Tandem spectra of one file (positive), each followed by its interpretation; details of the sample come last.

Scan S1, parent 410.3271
410.3329  3 | 364.3217  17 (C23H42NO2+ (CH2O2 lost)) | 279.2320  6 (C18H31O2+) | 148.0606  45 (C5H10NO4+) | 147.1170  9 (C11H15+) | 132.1021  39 (C6H14NO2+) | 130.0501  42 (C5H8NO3+) | 121.1013  4 (C9H13+) | 109.1013  6 (C8H13+) | 102.0551  17 (C4H8NO2+) | 99.0806  9 (C6H11O+) | 95.0856  10 (C7H11+) | 86.0966  100 (C5H12N+) | 84.0446  21 (C4H6NO+) | 81.0702  11 (C6H9+) | 71.0859  10 (C5H11+) | 69.0702  5 (C5H9+) | 67.0546  6 (C5H7+)
Assignment: Likely formula C24H43NO4 ([M+H]+, ion C24H44NO4+). Likely class: Carboxylic acids and derivatives. Retention time: 408 s.

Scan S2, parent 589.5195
589.5201  100 (precursor) | 571.5100  9 (C38H67O3+ (H2O lost)) | 433.4067  7 | 321.2806  9 | 173.1325  8 (C13H17+) | 135.1171  8 (C10H15+) | 123.1169  11 (C9H15+) | 121.1015  10 (C9H13+) | 109.1014  22 (C8H13+) | 97.1013  14 (C7H13+) | 95.0857  40 (C7H11+) | 93.0700  8 (C7H9+) | 83.0858  15 (C6H11+) | 81.0701  38 (C6H9+) | 69.0704  15 (C5H9+) | 67.0547  26 (C5H7+) | 57.0705  8 (C4H9+) | 55.0548  7 (C4H7+)
Assignment: Likely formula C38H70O5 ([M+H-H2O]+, ion C38H69O4+). Likely class: Glycerolipids. Retention time: 411 s.

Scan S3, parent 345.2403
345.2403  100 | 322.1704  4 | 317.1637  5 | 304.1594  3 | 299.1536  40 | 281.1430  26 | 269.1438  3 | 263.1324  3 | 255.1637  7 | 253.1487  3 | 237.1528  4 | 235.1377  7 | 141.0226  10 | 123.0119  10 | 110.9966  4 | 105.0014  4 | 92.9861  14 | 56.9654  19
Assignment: Ion formula probably C20H34NaO3+. This ion alone may not settle the call. Much of the strong signal is not assigned to this ion. Retention time: 412 s.

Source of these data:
Source given for the study: Bacteria
MS platform: Q Exactive
Strain: JB182
Title: Cheese culture extracts 20190516
